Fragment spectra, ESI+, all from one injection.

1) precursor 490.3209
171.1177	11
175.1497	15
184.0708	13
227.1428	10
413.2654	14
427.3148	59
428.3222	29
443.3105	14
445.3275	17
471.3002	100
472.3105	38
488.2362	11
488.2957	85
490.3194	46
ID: Neutral losses: H2O to 472.3105. Formula: undetermined. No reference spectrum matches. RT 316 s.

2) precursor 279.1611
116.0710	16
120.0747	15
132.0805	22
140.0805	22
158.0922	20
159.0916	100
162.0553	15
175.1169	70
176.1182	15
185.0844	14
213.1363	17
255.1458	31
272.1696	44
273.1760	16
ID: Fragments with one fitting formula: 132.0805 C9H10N+. Formula: undetermined. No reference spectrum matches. RT 142 s.

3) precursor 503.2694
102.0562	20
129.1034	19
132.1015	24	C6H14NO2+
187.1059	22	C8H15N2O3+
197.1282	53	C10H17N2O2+
213.0859	19	C9H13N2O4+
215.1371	100	C10H19N2O3+
216.1400	16
231.0987	20
241.0827	18
243.1320	95	C11H19N2O4+
244.1295	21
259.0933	21
372.1669	17
ID: Tentative composition C22H39N4O9+. RT 167 s.
Candidates for C22H38N4O9 [M+H]+, with the chance of each: CC(C)CC(N)C(=O)NC(CCC(=O)O)C(=O)NC(CCC(=O)O)C(=O)NC(CC(C)C)C(=O)O 0.15; something else 0.85

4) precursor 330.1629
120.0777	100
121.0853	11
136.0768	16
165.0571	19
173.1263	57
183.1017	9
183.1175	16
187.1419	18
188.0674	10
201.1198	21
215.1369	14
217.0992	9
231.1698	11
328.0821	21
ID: Neutral losses: C5H7NO3 to 201.1198. Fragments with one fitting formula: 121.0853 C5H13O3+. Formula: undetermined. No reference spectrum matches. RT 136 s.

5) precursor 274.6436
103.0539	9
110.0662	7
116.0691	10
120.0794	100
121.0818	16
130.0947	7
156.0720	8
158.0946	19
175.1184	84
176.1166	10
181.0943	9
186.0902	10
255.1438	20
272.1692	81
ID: Formula: undetermined. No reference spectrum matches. RT 164 s.

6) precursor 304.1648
130.0614	21
132.0805	63	C9H10N+
133.0686	13
142.0661	10
143.1189	11
144.0791	82	C10H10N+
146.0595	28	C9H8NO+
159.0911	100	C10H11N2+
160.0883	17
170.0614	24
188.0699	95	C11H10NO2+
189.0710	13
206.0730	10
287.1347	14
ID: [M+H]+ of C16H21N3O3; a weak lead is tryptophylvaline, CC(C)C(NC(=O)C(N)Cc1c[nH]c2ccccc12)C(=O)O or something close to it. Likely class: Carboxylic acids and derivatives. RT 155 s.
Candidates for C16H21N3O3 [M+H]+, with the chance of each: tryptophylvaline, CC(C)C(NC(=O)C(N)Cc1c[nH]c2ccccc12)C(=O)O 0.67; something else 0.33

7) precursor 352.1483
120.0793	100	C8H10N+
130.0658	49
136.0754	14	C8H10NO+
141.0656	15	C6H9N2O2+
159.0790	21	C11H11O+
166.0845	18	C9H12NO2+
172.0762	21
175.0871	29
190.0877	23
200.0677	10
217.0978	12
218.0750	11	C7H12N3O5+
235.1079	72	C12H15N2O3+
236.1092	12
ID: Ion C16H22N3O6+, likely [M+H]+ of C16H21N3O6; structure open. RT 79 s.
Candidates for C16H21N3O6 [M+H]+, with the chance of each: Asp-Phe-Ala, CC(NC(=O)C(Cc1ccccc1)NC(=O)C(N)CC(=O)O)C(=O)O 0.28; Phe-Asp-Ala, CC(NC(=O)C(CC(=O)O)NC(=O)C(N)Cc1ccccc1)C(=O)O 0.04; something else 0.68

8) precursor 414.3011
145.1032	49
147.1132	31
159.1153	42	C12H15+
171.1168	35	C13H15+
173.1313	34	C13H17+
199.1490	33
213.1637	61	C16H21+
239.1767	33	C18H23+
253.1954	43	C19H25+
254.1994	33
255.2061	44
281.2268	71	C21H29+
282.2336	50
395.2932	100
ID: Tentative composition C26H40NO3+. RT 340 s.

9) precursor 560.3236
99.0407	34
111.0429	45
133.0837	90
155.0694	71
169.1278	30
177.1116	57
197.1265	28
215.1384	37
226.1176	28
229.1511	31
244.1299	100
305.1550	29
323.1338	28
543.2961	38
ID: Neutral losses: NH3 to 543.2961. Formula: undetermined. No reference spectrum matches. RT 185 s.

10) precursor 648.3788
99.0445	30	C5H7O2+
111.0424	33	C6H7O2+
125.0602	18	C7H9O2+
129.0533	16	C6H9O3+
133.0835	100
155.0694	47	C8H11O3+
173.0820	24
177.1115	28	C8H17O4+
195.1167	19	C15H15+
199.0975	29
215.1389	15
229.1592	15	C16H21O+
243.1212	17	C12H19O5+
631.3575	33
ID: Tentative composition C28H58NO15+. RT 196 s.

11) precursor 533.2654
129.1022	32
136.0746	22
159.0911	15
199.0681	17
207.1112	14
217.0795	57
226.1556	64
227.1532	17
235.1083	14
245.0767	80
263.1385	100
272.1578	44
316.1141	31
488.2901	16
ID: Fragments with one fitting formula: 129.1022 C6H13N2O+. Formula: undetermined. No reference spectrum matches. RT 206 s.

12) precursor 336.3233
95.0845	60	C7H11+
97.0649	20	C6H9O+
97.0969	34
100.0743	28	C5H10NO+
107.0864	61
109.1012	100	C8H13+
111.0790	26	C7H11O+
119.0838	21	C9H11+
121.1012	57	C9H13+
123.1156	33	C9H15+
133.1008	38	C10H13+
135.1139	32
147.1174	24
319.2951	42
ID: Tentatively the lipid FA 22:2 amide (C22H41NO, [M+H]+). RT 472 s.

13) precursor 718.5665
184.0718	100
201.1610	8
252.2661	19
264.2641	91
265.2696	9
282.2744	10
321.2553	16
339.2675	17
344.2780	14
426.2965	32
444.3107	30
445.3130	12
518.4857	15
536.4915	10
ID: Formula: undetermined. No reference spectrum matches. RT 508 s.

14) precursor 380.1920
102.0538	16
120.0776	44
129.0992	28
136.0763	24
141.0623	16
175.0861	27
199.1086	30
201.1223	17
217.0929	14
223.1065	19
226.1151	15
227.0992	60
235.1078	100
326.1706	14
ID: Fragments with one fitting formula: 102.0538 C4H8NO2+. Formula: undetermined. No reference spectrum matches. RT 160 s.

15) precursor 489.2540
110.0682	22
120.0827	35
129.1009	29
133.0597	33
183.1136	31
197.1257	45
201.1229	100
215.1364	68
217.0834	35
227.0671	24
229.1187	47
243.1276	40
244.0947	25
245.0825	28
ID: Formula: undetermined. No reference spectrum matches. RT 167 s.

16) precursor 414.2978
100.0399	32	C4H6NO2+
135.0039	5
135.1187	6
146.0637	6
161.1190	6
199.1291	5
233.2042	6
243.2143	9
250.2122	9
250.2503	100	C17H32N+
251.2539	20
260.2388	8
296.2588	9	C18H34NO2+
ID: Ion C26H40NO3+, likely [M+H]+ of C26H39NO3; structure open. RT 487 s.

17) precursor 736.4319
99.0422	17	C5H7O2+
111.0439	14	C6H7O2+
131.0713	18
133.0856	100	C6H13O3+
155.0682	51	C8H11O3+
173.0793	21	C8H13O4+
177.1100	93	C8H17O4+
199.0955	26	C10H15O4+
227.1036	19	C15H15O2+
229.1543	27
243.1312	19
263.1369	22
287.1448	15
719.4075	27	C32H63O17+
ID: Tentative composition C32H66NO17+. RT 204 s.

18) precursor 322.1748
103.0484	6	C3H7N2O2+
110.0743	6
120.0793	100	C8H10N+
121.0844	9
129.1006	36	C6H13N2O+
136.0724	15
137.0755	5
146.0543	6	C4H8N3O3+
148.1044	6
162.0851	8
165.0642	5	C8H9N2O2+
166.0842	7	C9H12NO2+
177.0993	19
201.1218	5	C9H17N2O3+
ID: Ion C16H24N3O4+, likely [M+H]+ of C16H23N3O4; structure open. RT 160 s.

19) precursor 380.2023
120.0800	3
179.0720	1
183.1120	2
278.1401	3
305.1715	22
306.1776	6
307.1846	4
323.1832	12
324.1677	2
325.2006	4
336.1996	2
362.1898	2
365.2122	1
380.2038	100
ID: Neutral losses: H2O to 362.1898, C2H5NO2 to 305.1715. Fragments with one fitting formula: 120.0800 C8H10N+. Tentative formulas, best first: C18H31NNaO6+, score 0.11. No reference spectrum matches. RT 217 s.

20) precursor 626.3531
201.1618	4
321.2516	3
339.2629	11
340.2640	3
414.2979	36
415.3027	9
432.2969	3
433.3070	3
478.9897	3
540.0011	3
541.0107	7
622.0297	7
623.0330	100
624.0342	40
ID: Ion C32H52NO11+, likely [M+H]+ of C32H51NO11; structure open. Much of the strong signal is not assigned to this ion. RT 262 s.

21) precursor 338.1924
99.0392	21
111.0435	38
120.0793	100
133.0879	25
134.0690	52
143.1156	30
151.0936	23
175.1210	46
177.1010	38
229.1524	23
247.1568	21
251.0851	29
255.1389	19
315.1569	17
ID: Formula: undetermined. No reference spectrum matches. RT 200 s.

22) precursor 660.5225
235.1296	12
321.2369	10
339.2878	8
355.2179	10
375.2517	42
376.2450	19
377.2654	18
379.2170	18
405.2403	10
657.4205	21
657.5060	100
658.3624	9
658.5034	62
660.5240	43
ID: Tentative composition C39H72NaO6+. What was isolated is the M+1 isotope of that ion. RT 556 s.

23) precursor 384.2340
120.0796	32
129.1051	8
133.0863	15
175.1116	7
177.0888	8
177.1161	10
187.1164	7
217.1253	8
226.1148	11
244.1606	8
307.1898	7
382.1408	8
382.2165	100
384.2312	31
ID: Formula: undetermined. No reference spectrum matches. RT 212 s.

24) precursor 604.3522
99.0449	46
111.0438	48	C6H7O2+
125.0562	37
133.0848	100	C6H13O3+
155.0697	99	C8H11O3+
173.0764	39
175.0970	28
177.1100	65	C8H17O4+
199.0975	46
229.1553	27
243.1261	27
261.1301	39	C12H21O6+
305.1595	50	C14H25O7+
587.3300	66
ID: Tentative composition C26H54NO14+. RT 190 s.

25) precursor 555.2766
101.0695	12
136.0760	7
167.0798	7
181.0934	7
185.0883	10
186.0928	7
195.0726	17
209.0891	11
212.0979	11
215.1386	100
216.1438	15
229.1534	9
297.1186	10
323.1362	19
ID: Fragments with one fitting formula: 136.0760 C8H10NO+, 101.0695 C4H9N2O+. Formula: undetermined. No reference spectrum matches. RT 134 s.

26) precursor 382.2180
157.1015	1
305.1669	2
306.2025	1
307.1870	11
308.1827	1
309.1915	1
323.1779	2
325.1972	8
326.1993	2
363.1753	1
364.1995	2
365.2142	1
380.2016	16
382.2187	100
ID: Neutral losses: C2H5NO2 to 307.1870. Fragments with one fitting formula: 157.1015 C12H13+. Formula: undetermined. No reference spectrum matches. RT 216 s.

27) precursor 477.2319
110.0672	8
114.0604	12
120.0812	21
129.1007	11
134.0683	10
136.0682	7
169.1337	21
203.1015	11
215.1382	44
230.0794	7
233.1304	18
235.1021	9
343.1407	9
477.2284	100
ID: Fragments with one fitting formula: 169.1337 C9H17N2O+, 120.0812 C8H10N+. Formula: undetermined. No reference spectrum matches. RT 174 s.

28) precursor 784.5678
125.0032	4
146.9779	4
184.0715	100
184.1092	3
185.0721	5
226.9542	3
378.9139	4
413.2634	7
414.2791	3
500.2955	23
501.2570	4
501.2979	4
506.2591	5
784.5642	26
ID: Tentative composition C42H82NNaO8P+. What was isolated is the M+2 isotope of that ion. RT 510 s.

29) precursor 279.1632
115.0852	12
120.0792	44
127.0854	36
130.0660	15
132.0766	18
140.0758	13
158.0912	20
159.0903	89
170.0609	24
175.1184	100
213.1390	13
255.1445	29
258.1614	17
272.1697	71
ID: Fragments with one fitting formula: 115.0852 C5H11N2O+. Formula: undetermined. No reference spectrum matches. RT 183 s.

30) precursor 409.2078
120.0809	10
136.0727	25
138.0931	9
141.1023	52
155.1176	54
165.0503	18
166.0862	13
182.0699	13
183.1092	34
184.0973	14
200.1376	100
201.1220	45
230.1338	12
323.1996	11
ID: Fragments with one fitting formula: 141.1023 C7H13N2O+, 120.0809 C8H10N+. Formula: undetermined. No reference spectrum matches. RT 142 s.

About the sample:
Source given for the study: animalia
Instrument: maXis
Preparation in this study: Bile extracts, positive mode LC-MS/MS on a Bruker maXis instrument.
Material: bile
Method: positive mode LC-MS/MS, maXis
Study: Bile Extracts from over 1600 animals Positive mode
